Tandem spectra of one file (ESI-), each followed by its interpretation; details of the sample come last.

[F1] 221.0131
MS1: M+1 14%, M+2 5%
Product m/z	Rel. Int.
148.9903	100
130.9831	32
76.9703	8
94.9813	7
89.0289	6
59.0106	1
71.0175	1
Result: Reads as metal adduct ion. Confidence 0.58. Retention time: 3.8 min.

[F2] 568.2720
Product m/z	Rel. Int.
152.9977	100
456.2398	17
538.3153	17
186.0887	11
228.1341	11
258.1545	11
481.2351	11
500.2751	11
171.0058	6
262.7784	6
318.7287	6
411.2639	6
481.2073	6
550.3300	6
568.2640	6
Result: A weak lead: LPS 22:6, C28H44NO9P, [M-H]-. This scan alone may not settle the call. Confidence 0.69. The spectrum may be mixed. Retention time: 3.8 min.
Peak formulas, by exact mass: m/z 171.0058 C3H8O6P-; m/z 186.0887 C5H17NO4P-; m/z 411.2639 C23H40O4P-; m/z 481.2351 C25H38O7P-; m/z 568.2640 C28H43NO9P- precursor

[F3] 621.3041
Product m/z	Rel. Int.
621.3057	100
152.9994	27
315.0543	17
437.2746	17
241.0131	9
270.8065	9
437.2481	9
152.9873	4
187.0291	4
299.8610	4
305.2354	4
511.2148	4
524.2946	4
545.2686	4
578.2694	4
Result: Tentative composition C29H50O12P-. Retention time: 3.8 min.

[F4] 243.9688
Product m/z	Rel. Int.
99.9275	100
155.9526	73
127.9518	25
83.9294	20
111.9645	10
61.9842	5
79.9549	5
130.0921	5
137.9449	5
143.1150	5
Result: Reads as inorganic or metal-containing ion. Confidence 0.80. Retention time: 3.8 min.

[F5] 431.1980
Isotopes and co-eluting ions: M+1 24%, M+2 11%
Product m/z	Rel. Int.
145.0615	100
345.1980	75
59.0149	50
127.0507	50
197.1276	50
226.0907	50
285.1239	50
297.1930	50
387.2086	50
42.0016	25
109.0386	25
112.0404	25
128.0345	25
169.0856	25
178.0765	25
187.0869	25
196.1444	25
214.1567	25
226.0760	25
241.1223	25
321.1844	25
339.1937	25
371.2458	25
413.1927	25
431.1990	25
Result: Mass differences fit CO2 to 387.2086, C3H2O3 to 345.1980. Low-mass fragments fit 112.0404 C5H6NO2-, 59.0149 C2H3O2-. Retention time: 3.7 min.

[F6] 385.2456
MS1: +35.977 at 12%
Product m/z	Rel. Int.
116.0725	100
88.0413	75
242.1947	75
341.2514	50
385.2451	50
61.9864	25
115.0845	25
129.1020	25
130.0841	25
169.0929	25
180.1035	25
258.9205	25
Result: Low-mass fragments fit 116.0725 C5H10NO2-, 88.0413 C3H6NO2-. Retention time: 3.8 min.

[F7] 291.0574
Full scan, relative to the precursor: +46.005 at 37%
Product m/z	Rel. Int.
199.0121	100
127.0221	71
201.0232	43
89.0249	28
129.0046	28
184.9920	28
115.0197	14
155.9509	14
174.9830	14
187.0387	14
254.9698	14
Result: Mass differences fit C6H10O5 to 129.0046. Low-mass fragments fit 89.0249 C3H5O3-. Retention time: 3.8 min.

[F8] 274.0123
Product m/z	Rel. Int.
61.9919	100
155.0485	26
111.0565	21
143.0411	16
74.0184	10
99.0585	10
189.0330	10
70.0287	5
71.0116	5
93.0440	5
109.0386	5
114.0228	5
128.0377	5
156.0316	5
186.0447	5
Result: Low-mass fragments fit 111.0565 C5H7N2O-, 70.0287 C3H4NO-. Retention time: 3.8 min.

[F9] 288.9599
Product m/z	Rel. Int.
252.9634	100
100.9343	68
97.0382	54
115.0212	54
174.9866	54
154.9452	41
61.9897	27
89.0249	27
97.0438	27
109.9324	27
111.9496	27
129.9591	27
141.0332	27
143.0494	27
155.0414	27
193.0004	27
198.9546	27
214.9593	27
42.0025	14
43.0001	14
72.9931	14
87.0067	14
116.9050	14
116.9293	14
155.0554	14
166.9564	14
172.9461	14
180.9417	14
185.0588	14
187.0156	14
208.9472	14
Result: Mass differences fit C2H2O3 to 214.9593. Low-mass fragments fit 72.9931 C2HO3-. Retention time: 3.8 min.

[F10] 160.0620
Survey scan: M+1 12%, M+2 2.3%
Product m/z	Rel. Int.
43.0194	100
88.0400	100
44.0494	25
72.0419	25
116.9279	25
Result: Ion C6H10NO4-, likely [M-H]- of C6H11NO4; structure open. Likely class: Carboxylic acids and derivatives. Confidence 0.77. Retention time: 3.8 min.
Peak formulas, by exact mass: m/z 43.0194 C2H3O-; m/z 44.0494 C2H6N-; m/z 88.0400 C3H6NO2-
Candidates for C6H11NO4 [M-H]-, with the chance of each: 2-(2-hydroxypropanoylamino)propanoic acid, CC(O)C(=O)NC(C)C(=O)O (23%); 3-(2-carboxyethylamino)propanoic acid, O=C(O)CCNCCC(=O)O (4%); something else (73%)

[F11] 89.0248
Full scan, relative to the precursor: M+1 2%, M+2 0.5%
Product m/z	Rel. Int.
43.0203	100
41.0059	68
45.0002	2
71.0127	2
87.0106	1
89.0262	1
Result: Tentative composition C3H5O3-. This scan alone may not settle the call. Retention time: 3.8 min.

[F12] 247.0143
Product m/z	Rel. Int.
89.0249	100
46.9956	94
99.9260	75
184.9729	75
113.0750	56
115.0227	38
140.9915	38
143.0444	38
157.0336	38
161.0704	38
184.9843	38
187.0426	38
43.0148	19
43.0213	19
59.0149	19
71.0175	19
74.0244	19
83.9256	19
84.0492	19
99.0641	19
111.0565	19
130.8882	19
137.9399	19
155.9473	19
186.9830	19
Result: Low-mass fragments fit 111.0565 C5H7N2O-, 89.0249 C3H5O3-, 74.0244 C2H4NO2-, 59.0149 C2H3O2-. The spectrum may be mixed. Retention time: 3.8 min.

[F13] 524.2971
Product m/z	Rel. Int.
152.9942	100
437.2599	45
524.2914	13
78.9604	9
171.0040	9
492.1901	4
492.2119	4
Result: Tentative composition C24H47NO9P-. This scan alone may not settle the call. Much of the strong signal is not assigned to this ion. Retention time: 3.8 min.

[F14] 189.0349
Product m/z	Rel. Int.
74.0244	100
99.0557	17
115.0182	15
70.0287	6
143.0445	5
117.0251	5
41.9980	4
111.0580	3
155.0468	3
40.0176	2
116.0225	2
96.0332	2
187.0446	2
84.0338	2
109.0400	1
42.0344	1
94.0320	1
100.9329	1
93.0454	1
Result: Ranked ion formulas (unconfirmed): C6H9N2O3S-, score 0.54. Top candidate: [M-H]- of C6H10N2O3S. If C6H9N2O3S-: fragment formulas: 99.0557 C4H7N2O-, 74.0244 C2H4NO2-, 70.0287 C3H4NO-. Retention time: 3.8 min.

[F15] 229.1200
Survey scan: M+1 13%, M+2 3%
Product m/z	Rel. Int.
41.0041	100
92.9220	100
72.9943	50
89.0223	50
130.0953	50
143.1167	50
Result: Tentative composition C10H17N2O4-. This scan alone may not settle the call. Retention time: 3.8 min.

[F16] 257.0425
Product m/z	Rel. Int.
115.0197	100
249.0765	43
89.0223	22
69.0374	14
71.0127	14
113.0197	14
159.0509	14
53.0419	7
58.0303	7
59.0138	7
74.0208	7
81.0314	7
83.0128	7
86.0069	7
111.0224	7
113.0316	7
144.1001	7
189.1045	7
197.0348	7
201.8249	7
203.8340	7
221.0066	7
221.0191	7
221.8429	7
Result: Low-mass fragments fit 71.0127 C3H3O2-, 59.0138 C2H3O2-, 58.0303 C2H4NO-. Retention time: 3.8 min.

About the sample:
Organism: Homo sapiens
Mass spectrometer: ABI Sciex 6600 TripleTOF
Genotype: wild type
Strain: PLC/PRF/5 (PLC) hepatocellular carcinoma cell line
Material: Cultured cells
Run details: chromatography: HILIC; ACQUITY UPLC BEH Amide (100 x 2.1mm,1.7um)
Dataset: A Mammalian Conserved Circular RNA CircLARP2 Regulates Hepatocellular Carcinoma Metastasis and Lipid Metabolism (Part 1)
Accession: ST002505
